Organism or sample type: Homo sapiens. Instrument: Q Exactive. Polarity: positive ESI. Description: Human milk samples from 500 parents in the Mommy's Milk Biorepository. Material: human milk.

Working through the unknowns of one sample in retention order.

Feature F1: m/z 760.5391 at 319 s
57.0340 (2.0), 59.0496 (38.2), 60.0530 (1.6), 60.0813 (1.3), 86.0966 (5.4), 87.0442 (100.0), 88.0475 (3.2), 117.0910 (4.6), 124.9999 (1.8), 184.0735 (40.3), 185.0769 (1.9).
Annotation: By mass alone: 87.0442 C4H7O2+, 86.0966 C5H12N+, 59.0496 C3H7O+.

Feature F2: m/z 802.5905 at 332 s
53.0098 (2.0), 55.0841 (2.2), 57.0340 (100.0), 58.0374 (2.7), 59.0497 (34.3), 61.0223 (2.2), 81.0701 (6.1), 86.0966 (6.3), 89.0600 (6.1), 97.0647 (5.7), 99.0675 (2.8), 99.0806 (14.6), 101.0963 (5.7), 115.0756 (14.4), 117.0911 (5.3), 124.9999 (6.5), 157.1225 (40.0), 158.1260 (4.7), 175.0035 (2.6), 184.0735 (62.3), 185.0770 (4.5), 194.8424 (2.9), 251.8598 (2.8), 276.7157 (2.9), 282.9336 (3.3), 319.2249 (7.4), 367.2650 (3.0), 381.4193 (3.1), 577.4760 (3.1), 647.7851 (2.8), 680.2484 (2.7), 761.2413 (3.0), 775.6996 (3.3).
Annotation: By mass alone: 157.1225 C9H17O2+, 115.0756 C6H11O2+, 99.0806 C6H11O+, 89.0600 C4H9O2+, 86.0966 C5H12N+, 81.0701 C6H9+, 59.0497 C3H7O+, 57.0340 C3H5O+.

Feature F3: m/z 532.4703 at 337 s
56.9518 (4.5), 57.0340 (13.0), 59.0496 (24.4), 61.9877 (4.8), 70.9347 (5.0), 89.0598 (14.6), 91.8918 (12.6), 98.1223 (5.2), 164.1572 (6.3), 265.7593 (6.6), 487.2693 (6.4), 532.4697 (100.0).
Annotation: A weak lead: Cer 32:1;O2, C32H63NO3, [M+Na]+. Another ion of the same compound would help confirm this. Estimated probability 0.65.

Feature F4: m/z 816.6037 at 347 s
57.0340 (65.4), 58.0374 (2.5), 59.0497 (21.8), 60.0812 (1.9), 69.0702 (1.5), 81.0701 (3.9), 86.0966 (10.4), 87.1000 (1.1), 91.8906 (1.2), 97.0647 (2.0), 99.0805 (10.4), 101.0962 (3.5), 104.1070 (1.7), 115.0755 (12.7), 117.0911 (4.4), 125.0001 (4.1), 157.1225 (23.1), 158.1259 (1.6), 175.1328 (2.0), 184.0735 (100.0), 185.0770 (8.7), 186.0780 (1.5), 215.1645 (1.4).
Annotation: By mass alone: 157.1225 C9H17O2+, 115.0755 C6H11O2+, 99.0805 C6H11O+, 86.0966 C5H12N+, 59.0497 C3H7O+.

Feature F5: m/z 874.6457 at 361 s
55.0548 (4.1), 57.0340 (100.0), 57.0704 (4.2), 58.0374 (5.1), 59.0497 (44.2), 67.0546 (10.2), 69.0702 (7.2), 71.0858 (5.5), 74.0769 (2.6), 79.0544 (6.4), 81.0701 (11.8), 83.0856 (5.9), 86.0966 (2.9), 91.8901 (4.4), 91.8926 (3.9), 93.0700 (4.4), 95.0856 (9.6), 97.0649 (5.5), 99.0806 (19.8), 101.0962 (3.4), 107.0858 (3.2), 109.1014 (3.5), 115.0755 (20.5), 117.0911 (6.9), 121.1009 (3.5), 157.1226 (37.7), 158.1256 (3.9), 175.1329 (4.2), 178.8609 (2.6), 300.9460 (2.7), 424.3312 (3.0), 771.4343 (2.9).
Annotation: Tentative composition C44H92NO15+. This spectrum alone may not be enough to confirm it. Estimated probability 0.51.
Possible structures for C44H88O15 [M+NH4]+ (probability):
- CCCCCCCCCCCCCCCCCC(=O)OCCOCCOCCOCCOCCOCCOCCOCCOCCOCCOCCOCCOCCO (in silico) 0.10
- not listed 0.90

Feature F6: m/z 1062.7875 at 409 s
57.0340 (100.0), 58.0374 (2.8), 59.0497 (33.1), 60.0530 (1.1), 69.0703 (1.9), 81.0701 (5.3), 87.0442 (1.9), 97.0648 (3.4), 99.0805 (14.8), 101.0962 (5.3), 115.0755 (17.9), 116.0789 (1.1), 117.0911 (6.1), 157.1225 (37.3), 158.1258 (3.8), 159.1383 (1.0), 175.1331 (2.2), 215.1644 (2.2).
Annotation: By mass alone: 157.1225 C9H17O2+, 117.0911 C6H13O2+, 115.0755 C6H11O2+, 101.0962 C6H13O+, 99.0805 C6H11O+, 81.0701 C6H9+, 59.0497 C3H7O+.

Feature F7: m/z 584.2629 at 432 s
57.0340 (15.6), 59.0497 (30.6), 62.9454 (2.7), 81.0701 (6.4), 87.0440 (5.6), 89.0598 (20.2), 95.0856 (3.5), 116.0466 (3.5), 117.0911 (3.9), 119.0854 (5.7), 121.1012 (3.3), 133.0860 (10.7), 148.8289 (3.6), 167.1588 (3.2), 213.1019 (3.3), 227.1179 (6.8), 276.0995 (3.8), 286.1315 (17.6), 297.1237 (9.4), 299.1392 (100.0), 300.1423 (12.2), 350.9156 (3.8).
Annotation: By mass alone: 133.0860 C6H13O3+, 119.0854 C9H11+, 89.0598 C4H9O2+, 87.0440 C4H7O2+, 81.0701 C6H9+, 59.0497 C3H7O+, 57.0340 C3H5O+.

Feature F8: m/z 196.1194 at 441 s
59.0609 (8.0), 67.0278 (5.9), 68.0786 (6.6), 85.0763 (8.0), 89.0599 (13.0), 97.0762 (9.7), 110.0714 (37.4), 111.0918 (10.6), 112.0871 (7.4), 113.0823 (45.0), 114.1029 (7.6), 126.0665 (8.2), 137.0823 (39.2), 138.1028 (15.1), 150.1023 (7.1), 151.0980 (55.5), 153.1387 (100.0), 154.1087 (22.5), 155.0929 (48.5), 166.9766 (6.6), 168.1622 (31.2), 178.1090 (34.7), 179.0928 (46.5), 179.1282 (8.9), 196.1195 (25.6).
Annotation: Composition C8H14N5O+; not identified further. Estimated probability 0.98.
